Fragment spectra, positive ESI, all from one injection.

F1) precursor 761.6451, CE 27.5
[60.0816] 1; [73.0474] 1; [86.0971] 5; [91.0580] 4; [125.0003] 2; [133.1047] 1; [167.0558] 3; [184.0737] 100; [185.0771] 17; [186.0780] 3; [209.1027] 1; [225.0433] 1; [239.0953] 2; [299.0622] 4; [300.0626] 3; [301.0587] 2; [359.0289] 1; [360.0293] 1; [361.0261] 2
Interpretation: Tentatively the lipid SM 38:1;O2 (C43H87N2O6P, [M+H]+). What was isolated is the M+2 isotope of that ion. Estimated probability 0.65. The spectrum may be mixed. Retention 788 s.

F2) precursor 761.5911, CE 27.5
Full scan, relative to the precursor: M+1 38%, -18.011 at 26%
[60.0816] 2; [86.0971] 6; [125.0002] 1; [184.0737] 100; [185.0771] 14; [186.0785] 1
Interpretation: Likely the lipid PC 34:1 (C42H82NO8P, [M+H]+). What was isolated is the M+1 isotope of that ion. Estimated probability 0.87. Retention 877 s.

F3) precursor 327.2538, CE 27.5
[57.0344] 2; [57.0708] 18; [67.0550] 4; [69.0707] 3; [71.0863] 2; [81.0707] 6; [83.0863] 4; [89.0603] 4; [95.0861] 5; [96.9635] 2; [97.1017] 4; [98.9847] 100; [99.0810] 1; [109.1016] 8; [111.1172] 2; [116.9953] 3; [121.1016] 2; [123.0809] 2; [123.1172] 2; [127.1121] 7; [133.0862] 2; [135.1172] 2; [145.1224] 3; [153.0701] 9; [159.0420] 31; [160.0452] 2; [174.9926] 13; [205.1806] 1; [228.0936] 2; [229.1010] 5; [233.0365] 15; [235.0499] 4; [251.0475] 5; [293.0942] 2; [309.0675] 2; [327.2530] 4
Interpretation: Ion formula C19H35O4+; adduct and structure open. Possibly formed in the source. The spectrum may be mixed. Retention 930 s.

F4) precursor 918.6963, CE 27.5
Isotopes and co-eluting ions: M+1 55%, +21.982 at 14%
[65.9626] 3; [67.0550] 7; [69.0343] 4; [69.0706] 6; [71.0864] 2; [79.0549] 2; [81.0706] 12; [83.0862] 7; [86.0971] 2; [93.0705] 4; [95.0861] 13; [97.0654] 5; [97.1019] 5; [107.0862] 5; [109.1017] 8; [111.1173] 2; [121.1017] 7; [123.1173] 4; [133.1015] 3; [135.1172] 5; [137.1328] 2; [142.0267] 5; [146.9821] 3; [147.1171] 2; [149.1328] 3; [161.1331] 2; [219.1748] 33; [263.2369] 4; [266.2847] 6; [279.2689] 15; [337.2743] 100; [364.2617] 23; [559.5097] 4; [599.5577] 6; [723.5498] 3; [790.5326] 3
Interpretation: Tentative composition C54H97NO8P+. Estimated probability 0.59. Retention 779 s.

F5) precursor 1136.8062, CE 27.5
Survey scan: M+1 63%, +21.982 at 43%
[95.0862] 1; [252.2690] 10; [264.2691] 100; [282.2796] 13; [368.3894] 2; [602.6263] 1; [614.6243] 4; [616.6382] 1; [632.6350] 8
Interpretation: Ion C60H114NO18+, likely [M+H]+ of C60H113NO18; structure open. Likely class: Sphingolipids. Estimated probability 0.98. Retention 895 s.
Structure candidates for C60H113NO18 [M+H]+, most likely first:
  CCCCCCCCCCCCCC=CC(O)C(COC1OC(CO)C(OC2OC(CO)C(OC3OC(CO)C(O)C(O)C3O)C(O)C2O)C(O)C1O)NC(=O)CCCCCCCCCCCCCCCCCCCCCCC (0.22)
  CCCCCCCCCCCCCC=CC(O)C(COC1OC(CO)C(O)C(OC2OC(CO)C(O)C(O)C2O)C1OC1OC(CO)C(O)C(O)C1O)NC(=O)CCCCCCCCCCCCCCCCCCCCCCC (0.11)
  CCCCCCCCCCCCCC=CC(O)C(COC1OC(COC2OC(CO)C(OC3OC(CO)C(O)C(O)C3O)C(O)C2O)C(O)C(O)C1O)NC(=O)CCCCCCCCCCCCCCCCCCCCCCC (0.09)
  iGb3Cer d18:1/24:0, CCCCCCCCCCCCCC=CC(O)C(COC1OC(CO)C(OC2OC(CO)C(O)C(OC3OC(CO)C(O)C(O)C3O)C2O)C(O)C1O)NC(=O)CCCCCCCCCCCCCCCCCCCCCCC (0.08)
  not listed (0.50)

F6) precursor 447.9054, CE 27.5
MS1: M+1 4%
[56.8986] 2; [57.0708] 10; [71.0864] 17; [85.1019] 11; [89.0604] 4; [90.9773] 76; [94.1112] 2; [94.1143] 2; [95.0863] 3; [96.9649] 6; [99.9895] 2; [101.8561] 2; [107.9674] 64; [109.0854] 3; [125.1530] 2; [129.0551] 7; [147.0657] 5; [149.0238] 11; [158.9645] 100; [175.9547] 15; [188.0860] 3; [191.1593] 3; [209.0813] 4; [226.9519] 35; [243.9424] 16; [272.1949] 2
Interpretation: Likely inorganic or metal-containing ion. Estimated probability 0.80. Retention 890 s.

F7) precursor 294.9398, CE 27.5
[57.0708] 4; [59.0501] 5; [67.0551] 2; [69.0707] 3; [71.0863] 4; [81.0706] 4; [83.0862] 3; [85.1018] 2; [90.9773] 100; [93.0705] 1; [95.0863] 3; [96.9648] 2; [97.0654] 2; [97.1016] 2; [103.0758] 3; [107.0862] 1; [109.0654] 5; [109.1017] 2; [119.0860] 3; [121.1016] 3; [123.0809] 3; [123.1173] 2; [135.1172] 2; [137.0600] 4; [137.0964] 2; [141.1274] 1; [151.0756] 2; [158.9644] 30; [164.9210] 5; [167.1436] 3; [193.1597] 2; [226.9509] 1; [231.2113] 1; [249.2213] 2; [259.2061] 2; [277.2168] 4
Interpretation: Likely inorganic or metal-containing ion. A better scan would help confirm this. Estimated probability 0.78. The spectrum may be mixed. Retention 930 s.

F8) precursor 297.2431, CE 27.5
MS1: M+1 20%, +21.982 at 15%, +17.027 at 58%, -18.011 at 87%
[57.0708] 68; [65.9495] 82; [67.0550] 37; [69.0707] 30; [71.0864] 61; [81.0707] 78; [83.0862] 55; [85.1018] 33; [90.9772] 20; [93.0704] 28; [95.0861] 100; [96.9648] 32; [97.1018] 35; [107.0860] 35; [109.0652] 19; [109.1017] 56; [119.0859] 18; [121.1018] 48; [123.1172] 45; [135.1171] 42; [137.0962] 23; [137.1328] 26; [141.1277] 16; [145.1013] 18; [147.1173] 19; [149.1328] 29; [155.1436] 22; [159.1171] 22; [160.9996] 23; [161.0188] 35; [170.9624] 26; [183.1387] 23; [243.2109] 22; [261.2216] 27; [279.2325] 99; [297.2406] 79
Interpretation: Losses from the precursor: H2O to 279.2325, 2 H2O to 261.2216, 3 H2O to 243.2109. Small ions: 135.1171 C10H15+, 123.1172 C9H15+, 121.1018 C9H13+, 109.1017 C8H13+, 95.0861 C7H11+, 83.0862 C6H11+, 81.0707 C6H9+, 71.0864 C5H11+. Retention 933 s.

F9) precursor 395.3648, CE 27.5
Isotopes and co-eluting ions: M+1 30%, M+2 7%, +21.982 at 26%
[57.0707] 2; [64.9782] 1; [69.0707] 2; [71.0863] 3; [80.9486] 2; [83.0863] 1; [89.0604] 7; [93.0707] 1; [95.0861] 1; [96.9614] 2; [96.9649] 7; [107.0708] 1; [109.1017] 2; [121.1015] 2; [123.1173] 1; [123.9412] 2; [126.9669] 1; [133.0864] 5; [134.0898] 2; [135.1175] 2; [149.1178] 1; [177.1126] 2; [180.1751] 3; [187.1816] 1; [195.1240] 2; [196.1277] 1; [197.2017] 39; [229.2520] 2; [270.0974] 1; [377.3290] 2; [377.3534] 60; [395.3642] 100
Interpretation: Tentative composition C24H47N2O2+. Estimated probability 0.78. Retention 975 s.
Structure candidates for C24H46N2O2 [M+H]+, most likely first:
  1,14-diazacyclohexacosane-2,15-dione, O=C1CCCCCCCCCCCNC(=O)CCCCCCCCCCCN1 (0.35)
  not listed (0.65)

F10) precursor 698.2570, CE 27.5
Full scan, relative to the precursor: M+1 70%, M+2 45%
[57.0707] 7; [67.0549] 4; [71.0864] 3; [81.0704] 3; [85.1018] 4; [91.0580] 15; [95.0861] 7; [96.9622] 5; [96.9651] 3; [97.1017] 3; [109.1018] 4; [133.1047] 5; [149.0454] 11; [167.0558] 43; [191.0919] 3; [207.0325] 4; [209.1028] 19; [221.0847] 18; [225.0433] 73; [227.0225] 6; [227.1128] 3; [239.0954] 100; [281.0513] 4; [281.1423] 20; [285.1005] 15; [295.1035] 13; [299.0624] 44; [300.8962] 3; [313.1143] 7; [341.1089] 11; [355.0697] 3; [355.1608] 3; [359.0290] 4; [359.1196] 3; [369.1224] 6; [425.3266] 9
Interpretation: Likely siloxane background ion. Estimated probability 0.95. Retention 895 s.

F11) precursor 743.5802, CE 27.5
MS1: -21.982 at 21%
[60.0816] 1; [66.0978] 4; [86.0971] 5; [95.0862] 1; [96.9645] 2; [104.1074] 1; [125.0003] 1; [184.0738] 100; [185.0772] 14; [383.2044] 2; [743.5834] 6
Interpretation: Likely the lipid PC O-34:3 (C42H80NO7P, [M+H]+). What was isolated is the M+1 isotope of that ion. Estimated probability 0.88. Retention 784 s.

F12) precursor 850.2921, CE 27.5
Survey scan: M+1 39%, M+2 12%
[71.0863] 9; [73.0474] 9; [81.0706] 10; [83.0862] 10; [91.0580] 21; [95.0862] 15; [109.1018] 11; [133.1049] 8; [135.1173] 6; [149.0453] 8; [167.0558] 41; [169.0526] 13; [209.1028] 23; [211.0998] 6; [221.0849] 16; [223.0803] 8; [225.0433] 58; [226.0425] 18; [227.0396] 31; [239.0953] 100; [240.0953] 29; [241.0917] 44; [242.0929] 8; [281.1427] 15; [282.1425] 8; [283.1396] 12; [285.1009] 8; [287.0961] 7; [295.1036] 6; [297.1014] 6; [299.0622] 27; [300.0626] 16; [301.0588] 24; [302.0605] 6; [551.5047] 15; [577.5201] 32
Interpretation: Small ions: 149.0453 C5H9O5+, 135.1173 C10H15+, 109.1018 C8H13+, 95.0862 C7H11+, 83.0862 C6H11+, 81.0706 C6H9+, 71.0863 C5H11+. Retention 956 s.

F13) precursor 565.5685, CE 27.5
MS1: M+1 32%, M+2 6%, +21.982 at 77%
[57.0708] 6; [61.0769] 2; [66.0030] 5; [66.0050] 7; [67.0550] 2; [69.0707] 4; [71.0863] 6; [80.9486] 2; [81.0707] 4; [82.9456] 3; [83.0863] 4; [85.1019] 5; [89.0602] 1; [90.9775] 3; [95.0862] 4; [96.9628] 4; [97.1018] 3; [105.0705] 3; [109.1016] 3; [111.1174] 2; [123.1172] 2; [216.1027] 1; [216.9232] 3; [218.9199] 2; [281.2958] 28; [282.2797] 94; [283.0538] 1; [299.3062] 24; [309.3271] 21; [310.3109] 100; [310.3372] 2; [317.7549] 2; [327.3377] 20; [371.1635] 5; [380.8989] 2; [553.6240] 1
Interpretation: Likely N-[2-(hexadecanoylamino)ethyl]octadecanamide, CCCCCCCCCCCCCCCCCC(=O)NCCNC(=O)CCCCCCCCCCCCCCC or a close isomer (C36H72N2O2, [M+H]+). Estimated probability 0.71. Retention 882 s.
Structure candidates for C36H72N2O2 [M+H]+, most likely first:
  N-[2-(hexadecanoylamino)ethyl]octadecanamide, CCCCCCCCCCCCCCCCCC(=O)NCCNC(=O)CCCCCCCCCCCCCCC (0.71)
  not listed (0.29)

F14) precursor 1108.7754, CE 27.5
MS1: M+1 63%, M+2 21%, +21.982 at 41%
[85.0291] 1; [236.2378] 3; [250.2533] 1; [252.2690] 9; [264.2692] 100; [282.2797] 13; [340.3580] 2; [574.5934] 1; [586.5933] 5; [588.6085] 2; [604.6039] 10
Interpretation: [M+H]+ of C58H109NO18; a weak lead is CCCCCCCCCCCCCC=CC(O)C(COC1OC(COC2OC(CO)C(OC3OC(CO)C(O)C(O)C3O)C(O)C2O)C(O)C(O)C1O)NC(=O)CCCCCCCCCCCCCCCCCCCCC or something close to it. Likely class: Sphingolipids. Estimated probability 0.53. Retention 815 s.
Structure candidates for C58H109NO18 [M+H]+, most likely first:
  CCCCCCCCCCCCCC=CC(O)C(COC1OC(CO)C(OC2OC(CO)C(OC3OC(CO)C(O)C(O)C3O)C(O)C2O)C(O)C1O)NC(=O)CCCCCCCCCCCCCCCCCCCCC (0.23)
  iGb3Cer d18:1/22:0, CCCCCCCCCCCCCC=CC(O)C(COC1OC(CO)C(OC2OC(CO)C(O)C(OC3OC(CO)C(O)C(O)C3O)C2O)C(O)C1O)NC(=O)CCCCCCCCCCCCCCCCCCCCC (0.11)
  CCCCCCCCCCCCCC=CC(O)C(COC1OC(COC2OC(CO)C(OC3OC(CO)C(O)C(O)C3O)C(O)C2O)C(O)C(O)C1O)NC(=O)CCCCCCCCCCCCCCCCCCCCC (0.04)
  not listed (0.62)

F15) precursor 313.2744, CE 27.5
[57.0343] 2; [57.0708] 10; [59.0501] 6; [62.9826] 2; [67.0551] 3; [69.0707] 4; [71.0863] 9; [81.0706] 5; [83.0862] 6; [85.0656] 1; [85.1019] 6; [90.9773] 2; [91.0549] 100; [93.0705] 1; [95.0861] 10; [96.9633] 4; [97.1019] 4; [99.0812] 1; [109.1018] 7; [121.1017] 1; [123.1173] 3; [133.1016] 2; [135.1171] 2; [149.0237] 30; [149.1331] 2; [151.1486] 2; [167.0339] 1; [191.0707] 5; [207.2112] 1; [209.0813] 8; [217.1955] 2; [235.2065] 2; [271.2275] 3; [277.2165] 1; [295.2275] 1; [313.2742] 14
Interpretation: Tentatively the lipid MG 16:0 (C19H38O4, [M+H-H2O]+). Estimated probability 0.55. The spectrum may be mixed. Retention 847 s.

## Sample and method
Organism or sample type: Homo sapiens
MS platform: Thermo Q Exactive Orbitrap
Study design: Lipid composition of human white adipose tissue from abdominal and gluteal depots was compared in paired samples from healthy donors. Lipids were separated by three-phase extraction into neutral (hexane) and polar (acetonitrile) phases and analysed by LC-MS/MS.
Extract: acetonitrile phase (polar lipids)
Material: adipose tissue
Clinical group: healthy
Sample: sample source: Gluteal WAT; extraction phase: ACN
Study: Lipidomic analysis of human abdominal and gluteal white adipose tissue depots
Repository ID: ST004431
